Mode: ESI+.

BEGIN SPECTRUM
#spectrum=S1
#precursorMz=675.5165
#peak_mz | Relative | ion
123.043 | 4 | 
195.099 | 3 | C9H16NaO3+
197.079 | 2 | C8H14NaO4+
255.121 | 3 | C11H20NaO5+
311.145 | 2 | 
313.165 | 2 | 
329.160 | 5 | 
337.236 | 11 | C18H34NaO4+
338.243 | 2 | 
387.197 | 2 | 
393.263 | 4 | 
395.221 | 4 | 
673.501 | 15 | 
675.518 | 100 | C39H72NaO7+ precursor
END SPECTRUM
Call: Best ion formula, uncertain: C39H72NaO7+. A better scan would help confirm this. (p = 0.88). Eluted at 7.3 min.

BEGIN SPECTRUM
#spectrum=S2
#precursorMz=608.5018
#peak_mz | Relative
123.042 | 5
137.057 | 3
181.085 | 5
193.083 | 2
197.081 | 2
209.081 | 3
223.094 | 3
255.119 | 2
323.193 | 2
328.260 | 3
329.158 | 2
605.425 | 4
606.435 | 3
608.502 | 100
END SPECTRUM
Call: Best ion formula, uncertain: C38H67NNaO3+. This ion alone may not settle the call. Eluted at 8.2 min.

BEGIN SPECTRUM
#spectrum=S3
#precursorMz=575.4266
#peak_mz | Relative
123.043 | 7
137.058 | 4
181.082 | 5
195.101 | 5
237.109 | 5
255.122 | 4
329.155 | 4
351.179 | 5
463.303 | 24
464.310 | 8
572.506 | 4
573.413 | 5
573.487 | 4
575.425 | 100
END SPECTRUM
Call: No confident match or formula. Eluted at 8.0 min.

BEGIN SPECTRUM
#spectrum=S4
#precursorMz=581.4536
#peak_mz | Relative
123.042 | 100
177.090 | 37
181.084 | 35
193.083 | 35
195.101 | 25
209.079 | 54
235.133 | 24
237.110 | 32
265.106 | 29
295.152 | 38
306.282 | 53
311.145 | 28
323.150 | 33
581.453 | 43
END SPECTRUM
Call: Best ion formula, uncertain: C36H62NaO4+. A better scan would help confirm this. Eluted at 7.8 min.

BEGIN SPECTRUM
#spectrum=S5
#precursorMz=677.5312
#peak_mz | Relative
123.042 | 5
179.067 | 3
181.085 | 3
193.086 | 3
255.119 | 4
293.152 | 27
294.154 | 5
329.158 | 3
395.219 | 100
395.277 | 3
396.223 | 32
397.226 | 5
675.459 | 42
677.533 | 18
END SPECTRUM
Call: Ion formula C39H74NaO7+; adduct and structure open. A better scan would help confirm this. Some main peaks are unassigned, so the spectrum may be mixed. Eluted at 7.6 min.

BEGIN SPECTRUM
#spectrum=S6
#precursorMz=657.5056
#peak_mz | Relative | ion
123.042 | 11 | 
137.057 | 7 | 
181.084 | 10 | C8H14NaO3+
195.101 | 13 | C9H16NaO3+
237.113 | 10 | C13H17O4+
255.121 | 7 | C11H20NaO5+
295.150 | 8 | 
319.225 | 7 | C18H32NaO3+
329.159 | 10 | 
341.157 | 7 | 
375.252 | 31 | 
376.254 | 10 | 
655.490 | 48 | 
657.509 | 100 | C39H70NaO6+ precursor
END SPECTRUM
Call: Ion formula C39H70NaO6+; adduct and structure open. Likely class: Glycerolipids. (p = 0.92). Eluted at 7.6 min.

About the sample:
Organism: PlenodomusMeliloti
Instrument: impact HD
Preparation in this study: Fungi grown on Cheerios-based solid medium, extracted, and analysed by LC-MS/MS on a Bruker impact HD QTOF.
Medium: Cheerios-based medium
Material: fungal culture extract
Study: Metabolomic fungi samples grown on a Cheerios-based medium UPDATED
Keywords: Metabolomic, fungi, Microbes, Cheerios
